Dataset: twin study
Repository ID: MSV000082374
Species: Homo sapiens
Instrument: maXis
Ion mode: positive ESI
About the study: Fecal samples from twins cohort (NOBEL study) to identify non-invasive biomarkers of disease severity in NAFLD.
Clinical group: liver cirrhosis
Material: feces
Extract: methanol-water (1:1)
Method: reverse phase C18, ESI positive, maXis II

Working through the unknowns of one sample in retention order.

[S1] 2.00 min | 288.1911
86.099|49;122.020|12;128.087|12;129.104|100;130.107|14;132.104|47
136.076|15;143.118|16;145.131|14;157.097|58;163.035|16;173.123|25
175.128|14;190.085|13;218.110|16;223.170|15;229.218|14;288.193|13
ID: Ion formula C13H26N3O4+; adduct and structure open. A better scan would help confirm this. Some main peaks are unassigned, so the spectrum may be mixed.

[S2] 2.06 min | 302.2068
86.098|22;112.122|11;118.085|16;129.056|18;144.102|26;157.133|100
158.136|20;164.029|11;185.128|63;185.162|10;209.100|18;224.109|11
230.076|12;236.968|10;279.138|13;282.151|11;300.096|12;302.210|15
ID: Likely formula C14H27N3O4 ([M+H]+, ion C14H28N3O4+). Confidence 0.77.
Candidates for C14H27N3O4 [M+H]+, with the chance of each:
Ala-Ile-Val, CCC(C)C(NC(=O)C(C)N)C(=O)NC(C(=O)O)C(C)C (7%)
Ala-Leu-Val, CC(C)CC(NC(=O)C(C)N)C(=O)NC(C(=O)O)C(C)C (5%)
Ile-Ala-Val, CCC(C)C(N)C(=O)NC(C)C(=O)NC(C(=O)O)C(C)C (5%)
not listed (83%)
Annotated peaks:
129.056: C9H7N+•
144.102: C7H14NO2+ loss of C7H14N2O2
157.133: C8H17N2O+ loss of C6H11NO3
185.128: C9H17N2O2+ loss of C5H11NO2

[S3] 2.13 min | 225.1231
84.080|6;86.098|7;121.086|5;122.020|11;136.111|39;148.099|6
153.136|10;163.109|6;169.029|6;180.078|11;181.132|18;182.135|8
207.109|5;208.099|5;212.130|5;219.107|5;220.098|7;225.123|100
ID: Best ion formula, uncertain: C11H17N2O3+. Confidence 0.83.
Annotated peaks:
84.080: C5H10N+ loss of C6H7NO3
121.086: C5H13O3+ loss of C6H4N2
136.111: C9H14N+ loss of C2H3NO3
148.099: C9H12N2+•
180.078: C10H12O3+•
181.132: C10H17N2O+ loss of CO2
225.123: precursor

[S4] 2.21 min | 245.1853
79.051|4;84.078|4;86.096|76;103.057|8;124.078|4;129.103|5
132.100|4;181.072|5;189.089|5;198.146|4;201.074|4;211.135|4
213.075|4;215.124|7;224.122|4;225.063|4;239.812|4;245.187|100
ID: [M+H]+ of C12H24N2O3; a weak lead is Leucylleucine, CC(C)CC(N)C(=O)NC(CC(C)C)C(=O)O or something close to it. Class: Carboxylic acids and derivatives. Confidence 0.55.
Candidates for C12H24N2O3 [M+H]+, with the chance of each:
Leucylleucine, CC(C)CC(N)C(=O)NC(CC(C)C)C(=O)O (5%)
H-Leu-Ile-OH, CCC(C)C(NC(=O)C(N)CC(C)C)C(=O)O (5%)
H-Ile-Leu-OH, CCC(C)C(N)C(=O)NC(CC(C)C)C(=O)O (4%)
not listed (86%)
Annotated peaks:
86.096: C5H12N+ loss of C7H13NO3
129.103: C6H13N2O+ loss of C6H12O2
132.100: C6H14NO2+ loss of C6H11NO
245.187: precursor

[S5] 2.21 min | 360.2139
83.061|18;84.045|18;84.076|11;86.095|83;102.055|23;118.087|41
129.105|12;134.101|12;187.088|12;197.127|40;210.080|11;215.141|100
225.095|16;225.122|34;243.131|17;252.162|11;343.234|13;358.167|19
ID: Best ion formula, uncertain: C16H30N3O6+. Confidence 0.53.
Candidates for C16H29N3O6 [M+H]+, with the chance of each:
Glu-Ile-Val, CCC(C)C(NC(=O)C(N)CCC(=O)O)C(=O)NC(C(=O)O)C(C)C (14%)
Leu-Glu-Val, CC(C)CC(N)C(=O)NC(CCC(=O)O)C(=O)NC(C(=O)O)C(C)C (6%)
Ile-Glu-Val, CCC(C)C(N)C(=O)NC(CCC(=O)O)C(=O)NC(C(=O)O)C(C)C (4%)
not listed (76%)
Annotated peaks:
84.045: C4H6NO+
86.095: C5H12N+
102.055: C4H8NO2+
118.087: C5H12NO2+
197.127: C10H17N2O2+ loss of C6H13NO4
225.122: C11H17N2O3+ loss of C5H13NO3

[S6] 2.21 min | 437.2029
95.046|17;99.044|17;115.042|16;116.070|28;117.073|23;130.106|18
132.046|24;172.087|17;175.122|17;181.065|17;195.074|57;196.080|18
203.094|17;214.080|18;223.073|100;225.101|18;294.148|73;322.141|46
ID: Best ion formula, uncertain: C20H29N4O7+. A better scan would help confirm this. Confidence 0.69.
Annotated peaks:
99.044: C5H7O2+
115.042: C8H5N+•
116.070: C5H10NO2+
175.122: C11H15N2+
181.065: C13H9O+
203.094: C12H13NO2+•
214.080: C8H12N3O4+
225.101: C14H13N2O+
294.148: C19H20NO2+ loss of CH9N3O5

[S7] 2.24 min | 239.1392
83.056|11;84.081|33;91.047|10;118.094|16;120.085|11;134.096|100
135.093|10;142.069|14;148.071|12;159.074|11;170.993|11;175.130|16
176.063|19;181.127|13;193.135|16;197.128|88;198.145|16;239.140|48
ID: Likely formula C12H18N2O3 ([M+H]+, ion C12H19N2O3+). Confidence 0.77.
Candidates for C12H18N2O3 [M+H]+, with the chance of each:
CC(=O)NC(CCCCn1cccc1)C(=O)O (in silico) (11%)
CC(=O)NCC(O)CCCn1cccc1C=O (in silico) (3%)
not listed (86%)
Annotated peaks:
84.081: C5H10N+ loss of C7H9NO3
134.096: C9H12N+ loss of C3H7NO3
197.128: C10H17N2O2+ loss of C2H2O
239.140: precursor

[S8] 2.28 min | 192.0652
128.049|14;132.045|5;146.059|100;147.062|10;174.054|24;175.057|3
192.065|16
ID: [M+H]+ of C10H9NO3, probably (2-oxo-2,3-dihydro-1H-indol-3-yl)acetic acid, O=C(O)CC1C(O)=Nc2ccccc21. Class: Indoles and derivatives. Confidence 0.78.
Candidates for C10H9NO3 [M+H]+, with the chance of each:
(2-oxo-2,3-dihydro-1H-indol-3-yl)acetic acid, O=C(O)CC1C(O)=Nc2ccccc21 (78%)
4-hydroxy-1,2-dihydroquinoline-2-carboxylic acid, O=C(O)C1C=C(O)c2ccccc2N1 (3%)
not listed (19%)
Annotated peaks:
128.049: C9H6N+ loss of CH2O2 + H2O
146.059: C9H8NO+ loss of CH2O2
174.054: C10H8NO2+ loss of H2O
192.065: precursor

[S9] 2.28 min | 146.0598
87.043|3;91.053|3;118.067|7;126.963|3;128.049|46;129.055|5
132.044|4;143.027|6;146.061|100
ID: Ion formula C9H8NO+; adduct and structure open. A better scan would help confirm this. Confidence 0.98.
Annotated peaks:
91.053: C7H7+ loss of C2HNO
128.049: C9H6N+ loss of H2O
132.044: C8H6NO+ loss of CH2
146.061: precursor

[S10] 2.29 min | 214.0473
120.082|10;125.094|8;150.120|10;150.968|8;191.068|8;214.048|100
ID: Ion formula C10H9NNaO3+; adduct and structure open. This ion alone may not settle the call.

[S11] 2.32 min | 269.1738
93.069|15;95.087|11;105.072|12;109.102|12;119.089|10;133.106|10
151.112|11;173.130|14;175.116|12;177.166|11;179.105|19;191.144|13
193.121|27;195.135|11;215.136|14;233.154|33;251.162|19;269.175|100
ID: Losses from the precursor: H2O to 251.162. Low-mass fragments fit 151.112 C10H15O+, 93.069 C7H9+. No confident formula. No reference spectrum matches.

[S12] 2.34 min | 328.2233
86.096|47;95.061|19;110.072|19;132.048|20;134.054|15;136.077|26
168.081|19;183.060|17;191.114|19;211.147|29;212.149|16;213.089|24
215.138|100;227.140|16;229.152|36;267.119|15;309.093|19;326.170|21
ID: Ion formula C16H30N3O4+; adduct and structure open. A better scan would help confirm this. Some main peaks are unassigned, so the spectrum may be mixed.

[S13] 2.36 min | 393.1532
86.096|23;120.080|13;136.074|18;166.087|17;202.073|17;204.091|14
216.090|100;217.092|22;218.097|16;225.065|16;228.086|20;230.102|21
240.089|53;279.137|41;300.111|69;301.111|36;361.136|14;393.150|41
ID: Low-mass fragments fit 120.080 C8H10N+, 86.096 C5H12N+. Possible markers: 86.096 (leucine or isoleucine immonium). Tentative formulas, best first: C14H26N4O7P+ 0.26. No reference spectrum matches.

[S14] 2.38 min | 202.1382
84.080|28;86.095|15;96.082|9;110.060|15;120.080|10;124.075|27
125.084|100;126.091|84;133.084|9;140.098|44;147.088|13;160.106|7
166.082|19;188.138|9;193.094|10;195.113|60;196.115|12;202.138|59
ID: Low-mass fragments fit 84.080 C5H10N+. Possible markers: 84.080 (lysine or pipecolate immonium). No confident formula. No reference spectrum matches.

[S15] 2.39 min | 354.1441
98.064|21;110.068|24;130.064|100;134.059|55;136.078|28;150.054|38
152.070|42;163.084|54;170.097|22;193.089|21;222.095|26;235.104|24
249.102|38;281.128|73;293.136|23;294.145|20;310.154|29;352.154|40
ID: Best ion formula, uncertain: C19H20N3O4+. Confidence 0.53.
Annotated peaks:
130.064: C9H8N+
134.059: C8H8NO+
150.054: C8H8NO2+
152.070: C8H10NO2+
193.089: C14H11N+•
249.102: C16H13N2O+ loss of C3H7NO3
281.128: C17H17N2O2+ loss of C2H3NO2
310.154: C18H20N3O2+ loss of CO2

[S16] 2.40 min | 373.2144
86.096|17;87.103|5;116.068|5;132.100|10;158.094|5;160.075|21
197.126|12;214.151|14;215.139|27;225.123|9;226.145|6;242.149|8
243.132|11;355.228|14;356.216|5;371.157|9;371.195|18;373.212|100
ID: Low-mass fragments fit 86.096 C5H12N+. Possible markers: 86.096 (leucine or isoleucine immonium). No confident formula. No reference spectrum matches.

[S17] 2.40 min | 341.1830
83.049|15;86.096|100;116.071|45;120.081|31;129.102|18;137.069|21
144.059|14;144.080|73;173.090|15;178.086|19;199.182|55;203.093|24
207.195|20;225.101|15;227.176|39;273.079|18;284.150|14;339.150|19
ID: Low-mass fragments fit 144.080 C10H10N+, 120.081 C8H10N+, 116.071 C5H10NO2+, 86.096 C5H12N+, 83.049 C5H7O+. Possible markers: 120.081 (phenylalanine immonium), 86.096 (leucine or isoleucine immonium). No confident formula. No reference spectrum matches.

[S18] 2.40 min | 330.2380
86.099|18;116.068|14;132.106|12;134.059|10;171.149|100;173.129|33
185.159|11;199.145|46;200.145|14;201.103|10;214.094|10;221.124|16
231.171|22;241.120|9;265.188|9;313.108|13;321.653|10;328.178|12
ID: Best ion formula, uncertain: C16H32N3O4+.

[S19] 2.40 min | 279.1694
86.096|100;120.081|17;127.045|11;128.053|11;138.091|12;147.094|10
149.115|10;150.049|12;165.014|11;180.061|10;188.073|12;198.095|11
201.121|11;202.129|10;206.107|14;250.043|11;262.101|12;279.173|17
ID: Likely formula C15H22N2O3 ([M+H]+, ion C15H23N2O3+).

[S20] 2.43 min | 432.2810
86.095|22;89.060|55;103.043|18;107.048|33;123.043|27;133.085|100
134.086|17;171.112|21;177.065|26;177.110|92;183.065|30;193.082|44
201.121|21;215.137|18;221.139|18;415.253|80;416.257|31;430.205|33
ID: Best ion formula, uncertain: C18H42NO10+. This ion alone may not settle the call. Some main peaks are unassigned, so the spectrum may be mixed.

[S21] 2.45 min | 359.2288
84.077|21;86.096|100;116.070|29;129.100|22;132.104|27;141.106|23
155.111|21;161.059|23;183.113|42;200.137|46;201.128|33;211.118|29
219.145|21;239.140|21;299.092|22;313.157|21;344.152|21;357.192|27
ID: Best ion formula, uncertain: C16H31N4O5+.

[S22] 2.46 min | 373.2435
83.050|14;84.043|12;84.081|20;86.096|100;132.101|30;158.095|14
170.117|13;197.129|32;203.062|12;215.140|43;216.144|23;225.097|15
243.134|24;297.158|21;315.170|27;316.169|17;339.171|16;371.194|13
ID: Best ion formula, uncertain: C17H33N4O5+. A better scan would help confirm this. Confidence 0.78.
Candidates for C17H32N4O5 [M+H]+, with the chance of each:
Leu-Gln-Leu, CC(C)CC(N)C(=O)NC(CCC(N)=O)C(=O)NC(CC(C)C)C(=O)O (5%)
Gln-Ile-Ile, CCC(C)C(NC(=O)C(NC(=O)C(N)CCC(N)=O)C(C)CC)C(=O)O (4%)
CCC(C)C(NC(=O)C(NC(=O)C(CCN)NC=O)C(C)CC)C(=O)O (in silico) (3%)
not listed (88%)
Annotated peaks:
83.050: C5H7O+
84.081: C5H10N+
86.096: C5H12N+
132.101: C6H14NO2+
158.095: C11H12N+
170.117: C9H16NO2+
243.134: C11H19N2O4+ loss of C6H14N2O
297.158: C15H23NO5+•

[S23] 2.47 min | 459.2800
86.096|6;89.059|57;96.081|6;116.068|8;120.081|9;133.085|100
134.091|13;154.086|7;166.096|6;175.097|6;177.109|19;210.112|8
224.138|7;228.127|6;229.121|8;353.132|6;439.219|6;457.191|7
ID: [M+H]+ of C20H42O11, probably decaethylene glycol, OCCOCCOCCOCCOCCOCCOCCOCCOCCOCCO. Class: Organooxygen compounds. Confidence 0.82.
Candidates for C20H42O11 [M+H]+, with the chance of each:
decaethylene glycol, OCCOCCOCCOCCOCCOCCOCCOCCOCCOCCO (82%)
not listed (18%)
Annotated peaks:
89.059: C4H9O2+ (*CCOCCO)
133.085: C6H13O3+ (*CCOCCOCCO)
229.121: C15H17O2+

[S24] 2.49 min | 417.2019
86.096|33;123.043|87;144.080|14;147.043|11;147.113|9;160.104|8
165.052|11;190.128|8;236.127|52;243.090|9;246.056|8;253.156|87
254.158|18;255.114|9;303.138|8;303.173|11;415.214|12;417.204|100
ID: Low-mass fragments fit 144.080 C10H10N+, 86.096 C5H12N+. Possible markers: 86.096 (leucine or isoleucine immonium). No confident formula. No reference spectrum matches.

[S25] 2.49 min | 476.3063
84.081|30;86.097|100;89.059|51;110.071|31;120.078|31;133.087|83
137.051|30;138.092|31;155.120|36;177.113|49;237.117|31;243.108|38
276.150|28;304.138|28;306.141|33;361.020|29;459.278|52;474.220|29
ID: Best ion formula, uncertain: C20H46NO11+. A better scan would help confirm this.
